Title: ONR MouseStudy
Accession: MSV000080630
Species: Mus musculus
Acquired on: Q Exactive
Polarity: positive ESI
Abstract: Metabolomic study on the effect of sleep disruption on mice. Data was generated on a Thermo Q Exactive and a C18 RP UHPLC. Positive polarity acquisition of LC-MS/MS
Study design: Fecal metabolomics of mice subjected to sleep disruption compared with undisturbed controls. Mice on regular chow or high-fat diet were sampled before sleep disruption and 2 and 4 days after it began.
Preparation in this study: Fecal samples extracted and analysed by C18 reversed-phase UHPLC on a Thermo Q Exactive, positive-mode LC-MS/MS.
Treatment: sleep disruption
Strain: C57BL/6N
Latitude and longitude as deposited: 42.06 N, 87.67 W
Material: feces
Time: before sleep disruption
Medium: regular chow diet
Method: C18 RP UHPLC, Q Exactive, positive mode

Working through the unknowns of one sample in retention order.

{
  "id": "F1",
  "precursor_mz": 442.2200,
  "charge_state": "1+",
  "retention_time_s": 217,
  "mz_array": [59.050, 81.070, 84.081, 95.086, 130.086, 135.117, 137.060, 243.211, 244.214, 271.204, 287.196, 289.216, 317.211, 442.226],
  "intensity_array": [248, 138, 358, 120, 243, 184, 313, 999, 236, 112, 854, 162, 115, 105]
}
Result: Low-mass fragments fit 135.117 C10H15+, 95.086 C7H11+, 84.081 C5H10N+, 81.070 C6H9+, 59.050 C3H7O+. Often a marker: 84.081 (lysine or pipecolate immonium); isomers are possible.

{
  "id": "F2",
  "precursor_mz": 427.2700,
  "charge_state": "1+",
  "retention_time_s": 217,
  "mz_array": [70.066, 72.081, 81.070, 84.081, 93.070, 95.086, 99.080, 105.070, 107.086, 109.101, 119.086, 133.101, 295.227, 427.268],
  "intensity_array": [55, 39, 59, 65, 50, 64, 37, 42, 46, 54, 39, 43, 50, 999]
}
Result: Neutral losses: C5H8O4 to 295.227. Low-mass fragments fit 133.101 C10H13+, 119.086 C9H11+, 109.101 C8H13+, 107.086 C8H11+, 105.070 C8H9+, 95.086 C7H11+, 93.070 C7H9+, 84.081 C5H10N+, 81.070 C6H9+, 72.081 C4H10N+, 70.066 C4H8N+. Often a marker: 84.081 (lysine or pipecolate immonium), 70.066 (proline immonium); isomers are possible. Formula candidates: C24H35N4O3+ 0.10.

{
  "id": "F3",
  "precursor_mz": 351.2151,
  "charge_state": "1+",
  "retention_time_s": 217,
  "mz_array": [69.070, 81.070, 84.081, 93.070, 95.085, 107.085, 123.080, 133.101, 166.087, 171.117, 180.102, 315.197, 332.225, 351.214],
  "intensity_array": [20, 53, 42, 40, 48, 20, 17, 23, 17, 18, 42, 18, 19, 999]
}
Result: Low-mass fragments fit 171.117 C13H15+, 133.101 C10H13+, 107.085 C8H11+, 95.085 C7H11+, 93.070 C7H9+, 84.081 C5H10N+, 81.070 C6H9+, 69.070 C5H9+. Often a marker: 84.081 (lysine or pipecolate immonium); isomers are possible.

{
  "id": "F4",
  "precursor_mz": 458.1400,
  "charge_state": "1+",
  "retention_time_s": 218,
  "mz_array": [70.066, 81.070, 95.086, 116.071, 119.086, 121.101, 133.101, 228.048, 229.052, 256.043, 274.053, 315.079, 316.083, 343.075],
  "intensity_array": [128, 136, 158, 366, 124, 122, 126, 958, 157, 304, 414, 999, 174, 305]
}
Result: Low-mass fragments fit 133.101 C10H13+, 119.086 C9H11+, 116.071 C5H10NO2+, 95.086 C7H11+, 81.070 C6H9+, 70.066 C4H8N+. Formula candidates: C18H24N3O11+ 0.32.

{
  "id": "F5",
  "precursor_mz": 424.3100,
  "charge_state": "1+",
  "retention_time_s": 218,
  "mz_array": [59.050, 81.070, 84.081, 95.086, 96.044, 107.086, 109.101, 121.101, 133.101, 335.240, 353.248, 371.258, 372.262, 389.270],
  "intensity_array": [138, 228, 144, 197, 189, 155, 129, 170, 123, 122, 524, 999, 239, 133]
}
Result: Low-mass fragments fit 133.101 C10H13+, 109.101 C8H13+, 107.086 C8H11+, 95.086 C7H11+, 84.081 C5H10N+, 81.070 C6H9+, 59.050 C3H7O+.

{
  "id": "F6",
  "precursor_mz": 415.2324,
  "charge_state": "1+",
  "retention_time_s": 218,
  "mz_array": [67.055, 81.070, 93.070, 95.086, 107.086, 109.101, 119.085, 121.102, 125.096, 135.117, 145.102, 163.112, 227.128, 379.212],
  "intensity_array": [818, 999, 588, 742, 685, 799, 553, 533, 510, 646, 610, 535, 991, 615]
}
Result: Neutral losses: 2 H2O to 379.212. Low-mass fragments fit 163.112 C11H15O+, 145.102 C11H13+, 135.117 C10H15+, 119.085 C9H11+, 109.101 C8H13+, 107.086 C8H11+, 95.086 C7H11+, 93.070 C7H9+, 81.070 C6H9+, 67.055 C5H7+. Formula candidates: C22H31N4O4+ 0.11.

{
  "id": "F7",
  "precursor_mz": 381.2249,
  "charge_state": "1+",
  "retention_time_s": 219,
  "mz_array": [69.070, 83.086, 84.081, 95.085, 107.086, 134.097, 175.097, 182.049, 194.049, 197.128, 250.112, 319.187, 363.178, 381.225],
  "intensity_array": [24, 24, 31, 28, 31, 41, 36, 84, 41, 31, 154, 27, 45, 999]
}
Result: Low-mass fragments fit 134.097 C9H12N+, 107.086 C8H11+, 95.085 C7H11+, 84.081 C5H10N+, 83.086 C6H11+, 69.070 C5H9+. Often a marker: 84.081 (lysine or pipecolate immonium); isomers are possible.

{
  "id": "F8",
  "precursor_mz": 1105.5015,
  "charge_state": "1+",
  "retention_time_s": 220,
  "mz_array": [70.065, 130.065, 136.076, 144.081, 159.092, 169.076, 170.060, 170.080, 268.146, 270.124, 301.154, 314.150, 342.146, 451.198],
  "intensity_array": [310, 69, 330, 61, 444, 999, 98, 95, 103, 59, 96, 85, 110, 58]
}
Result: Low-mass fragments fit 159.092 C10H11N2+, 144.081 C10H10N+, 130.065 C9H8N+, 70.065 C4H8N+. Often a marker: 159.092 (tryptophan immonium), 70.065 (proline immonium); isomers are possible.
